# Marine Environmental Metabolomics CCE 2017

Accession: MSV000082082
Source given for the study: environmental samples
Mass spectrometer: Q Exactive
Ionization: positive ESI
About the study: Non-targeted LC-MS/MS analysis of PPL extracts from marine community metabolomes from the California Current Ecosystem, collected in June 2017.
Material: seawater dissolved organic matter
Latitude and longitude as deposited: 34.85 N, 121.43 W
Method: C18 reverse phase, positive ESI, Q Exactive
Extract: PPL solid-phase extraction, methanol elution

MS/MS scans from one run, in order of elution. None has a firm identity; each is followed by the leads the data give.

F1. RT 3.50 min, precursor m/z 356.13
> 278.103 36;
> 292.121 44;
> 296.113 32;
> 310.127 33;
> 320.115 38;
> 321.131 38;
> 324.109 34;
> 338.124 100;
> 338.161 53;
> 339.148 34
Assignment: Unknown.

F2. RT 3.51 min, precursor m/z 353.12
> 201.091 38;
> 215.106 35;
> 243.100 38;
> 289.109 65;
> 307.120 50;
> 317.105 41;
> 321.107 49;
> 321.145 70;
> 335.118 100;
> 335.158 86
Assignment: Likely calcium adduct ion: CaC15H25N2O3S+.

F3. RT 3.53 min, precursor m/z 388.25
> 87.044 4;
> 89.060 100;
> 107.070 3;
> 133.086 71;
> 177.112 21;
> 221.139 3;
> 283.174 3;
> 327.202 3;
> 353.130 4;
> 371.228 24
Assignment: Small ions: 133.086 C6H13O3+, 89.060 C4H9O2+. Often a marker: 133.086 (polyethylene glycol unit), 89.060 (polyethylene glycol unit); isomers are possible.

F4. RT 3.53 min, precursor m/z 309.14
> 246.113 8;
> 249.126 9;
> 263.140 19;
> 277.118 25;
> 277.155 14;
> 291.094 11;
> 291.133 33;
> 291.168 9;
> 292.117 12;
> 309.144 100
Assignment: Likely calcium adduct ion: CaC10H27N3O3S+.

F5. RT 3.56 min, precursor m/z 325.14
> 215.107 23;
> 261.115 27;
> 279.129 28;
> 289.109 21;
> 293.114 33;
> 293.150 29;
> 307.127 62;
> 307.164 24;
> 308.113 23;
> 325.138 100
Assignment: Unknown.

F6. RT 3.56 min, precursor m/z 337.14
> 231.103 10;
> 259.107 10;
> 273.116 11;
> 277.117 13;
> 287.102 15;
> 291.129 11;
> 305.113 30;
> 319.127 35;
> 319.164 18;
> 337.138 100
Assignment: No annotation.

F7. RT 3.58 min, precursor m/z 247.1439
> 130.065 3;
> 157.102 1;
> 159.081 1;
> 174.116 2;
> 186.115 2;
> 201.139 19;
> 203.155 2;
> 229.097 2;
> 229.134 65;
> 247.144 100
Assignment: Unknown.

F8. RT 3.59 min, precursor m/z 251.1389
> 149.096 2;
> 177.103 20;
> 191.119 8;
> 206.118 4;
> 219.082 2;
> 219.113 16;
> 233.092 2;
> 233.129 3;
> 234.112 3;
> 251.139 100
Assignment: Small ions: 149.096 C10H13O+.

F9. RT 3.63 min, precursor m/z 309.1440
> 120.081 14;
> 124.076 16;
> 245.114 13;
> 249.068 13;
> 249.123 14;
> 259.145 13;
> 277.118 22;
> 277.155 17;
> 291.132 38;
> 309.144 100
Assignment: Small ions: 124.076 C7H10NO+, 120.081 C8H10N+. Often a marker: 120.081 (phenylalanine immonium); isomers are possible.

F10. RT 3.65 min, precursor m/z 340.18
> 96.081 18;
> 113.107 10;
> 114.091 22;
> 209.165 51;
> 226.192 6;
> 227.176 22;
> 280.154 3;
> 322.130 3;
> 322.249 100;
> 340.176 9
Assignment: Small ions: 114.091 C6H12NO+, 113.107 C6H13N2+, 96.081 C6H10N+.

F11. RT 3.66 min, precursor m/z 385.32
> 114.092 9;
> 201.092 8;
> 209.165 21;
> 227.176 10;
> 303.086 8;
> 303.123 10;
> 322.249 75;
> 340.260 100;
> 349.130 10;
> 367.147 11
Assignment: Small ions: 114.092 C6H12NO+.

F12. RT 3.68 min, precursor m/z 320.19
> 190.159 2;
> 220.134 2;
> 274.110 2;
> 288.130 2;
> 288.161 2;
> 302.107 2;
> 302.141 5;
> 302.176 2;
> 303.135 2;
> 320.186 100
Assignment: Unassigned.

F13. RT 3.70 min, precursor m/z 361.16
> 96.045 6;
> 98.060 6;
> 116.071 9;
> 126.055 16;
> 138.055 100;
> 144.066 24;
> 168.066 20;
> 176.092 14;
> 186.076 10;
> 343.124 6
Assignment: Small ions: 168.066 C8H10NO3+, 144.066 C6H10NO3+, 138.055 C7H8NO2+, 126.055 C6H8NO2+, 116.071 C5H10NO2+, 98.060 C5H8NO+, 96.045 C5H6NO+.

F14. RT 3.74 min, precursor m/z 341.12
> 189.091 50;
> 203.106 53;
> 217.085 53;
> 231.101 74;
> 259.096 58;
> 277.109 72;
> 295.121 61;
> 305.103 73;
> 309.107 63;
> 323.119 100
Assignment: Likely calcium adduct ion: CaC14H25N2O3S+.

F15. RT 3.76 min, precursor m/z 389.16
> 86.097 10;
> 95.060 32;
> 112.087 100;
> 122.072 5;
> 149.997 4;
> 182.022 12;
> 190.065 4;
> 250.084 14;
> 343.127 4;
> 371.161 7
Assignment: Small ions: 112.087 C5H10N3+, 95.060 C5H7N2+, 86.097 C5H12N+.

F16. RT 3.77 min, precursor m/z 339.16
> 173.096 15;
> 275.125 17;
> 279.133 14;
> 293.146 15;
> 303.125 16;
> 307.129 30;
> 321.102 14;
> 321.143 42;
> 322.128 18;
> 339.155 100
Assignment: Likely calcium adduct ion: CaC15H27N2O4+.

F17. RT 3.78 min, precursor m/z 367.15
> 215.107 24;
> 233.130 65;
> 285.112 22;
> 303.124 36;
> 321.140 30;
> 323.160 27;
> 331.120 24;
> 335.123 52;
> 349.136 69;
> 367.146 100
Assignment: Not annotated.

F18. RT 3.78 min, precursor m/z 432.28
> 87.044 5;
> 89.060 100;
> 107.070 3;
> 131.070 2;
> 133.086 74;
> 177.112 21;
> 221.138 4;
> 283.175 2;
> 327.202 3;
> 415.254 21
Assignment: Small ions: 133.086 C6H13O3+, 89.060 C4H9O2+, 87.044 C4H7O2+. Often a marker: 133.086 (polyethylene glycol unit), 89.060 (polyethylene glycol unit); isomers are possible.

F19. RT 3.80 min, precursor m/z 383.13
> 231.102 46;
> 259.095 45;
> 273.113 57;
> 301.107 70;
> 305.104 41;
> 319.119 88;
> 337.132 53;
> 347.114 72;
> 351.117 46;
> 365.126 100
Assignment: Likely calcium adduct ion: CaC18H28O4Cl+.

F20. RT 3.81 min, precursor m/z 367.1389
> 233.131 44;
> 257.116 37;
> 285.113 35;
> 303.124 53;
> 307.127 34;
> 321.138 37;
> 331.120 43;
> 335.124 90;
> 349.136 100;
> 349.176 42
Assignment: No annotation.

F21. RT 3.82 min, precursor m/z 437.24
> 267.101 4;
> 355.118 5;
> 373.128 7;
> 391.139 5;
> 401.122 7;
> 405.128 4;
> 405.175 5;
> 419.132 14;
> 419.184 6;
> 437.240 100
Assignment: Not annotated.

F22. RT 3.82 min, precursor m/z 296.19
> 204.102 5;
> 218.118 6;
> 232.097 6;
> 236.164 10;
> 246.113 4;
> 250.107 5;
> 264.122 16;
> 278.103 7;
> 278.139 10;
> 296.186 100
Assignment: No confident match or formula.

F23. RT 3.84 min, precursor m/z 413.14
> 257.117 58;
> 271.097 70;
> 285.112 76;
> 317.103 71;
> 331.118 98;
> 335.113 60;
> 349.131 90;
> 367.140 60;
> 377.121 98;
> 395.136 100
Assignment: Likely calcium adduct ion: CaC14H31NO8S+.

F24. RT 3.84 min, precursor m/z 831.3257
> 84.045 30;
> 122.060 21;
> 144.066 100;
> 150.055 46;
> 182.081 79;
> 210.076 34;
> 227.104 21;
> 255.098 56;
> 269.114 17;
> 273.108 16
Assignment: Small ions: 144.066 C6H10NO3+, 122.060 C7H8NO+, 84.045 C4H6NO+. Often a marker: 84.045 (glutamate or glutamine fragment); isomers are possible.

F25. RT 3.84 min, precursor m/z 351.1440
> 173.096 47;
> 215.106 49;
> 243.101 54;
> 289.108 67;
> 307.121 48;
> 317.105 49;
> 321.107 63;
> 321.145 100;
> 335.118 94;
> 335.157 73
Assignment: No annotation.

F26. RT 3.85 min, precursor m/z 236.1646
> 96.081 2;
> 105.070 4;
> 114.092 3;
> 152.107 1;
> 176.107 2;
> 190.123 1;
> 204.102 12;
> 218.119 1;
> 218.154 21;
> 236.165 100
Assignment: Small ions: 152.107 C9H14NO+, 114.092 C6H12NO+, 105.070 C8H9+, 96.081 C6H10N+.

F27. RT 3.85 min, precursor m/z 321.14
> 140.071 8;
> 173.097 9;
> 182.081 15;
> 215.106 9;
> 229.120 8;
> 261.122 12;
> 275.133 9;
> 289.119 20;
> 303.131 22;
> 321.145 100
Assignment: Small ions: 140.071 C7H10NO2+.

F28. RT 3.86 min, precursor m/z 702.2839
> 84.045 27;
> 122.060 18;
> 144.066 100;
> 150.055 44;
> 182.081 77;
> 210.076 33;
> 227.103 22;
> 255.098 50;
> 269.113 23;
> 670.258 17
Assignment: Small ions: 144.066 C6H10NO3+, 122.060 C7H8NO+, 84.045 C4H6NO+. Often a marker: 84.045 (glutamate or glutamine fragment); isomers are possible.

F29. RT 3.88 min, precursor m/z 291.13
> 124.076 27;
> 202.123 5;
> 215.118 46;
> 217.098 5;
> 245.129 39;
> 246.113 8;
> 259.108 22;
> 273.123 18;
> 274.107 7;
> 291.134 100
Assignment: Small ions: 124.076 C7H10NO+.

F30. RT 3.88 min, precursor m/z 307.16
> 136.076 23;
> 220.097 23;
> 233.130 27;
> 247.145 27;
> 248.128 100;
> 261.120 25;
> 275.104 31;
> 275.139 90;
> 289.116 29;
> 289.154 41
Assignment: Small ions: 136.076 C8H10NO+. Often a marker: 136.076 (tyrosine immonium); isomers are possible.
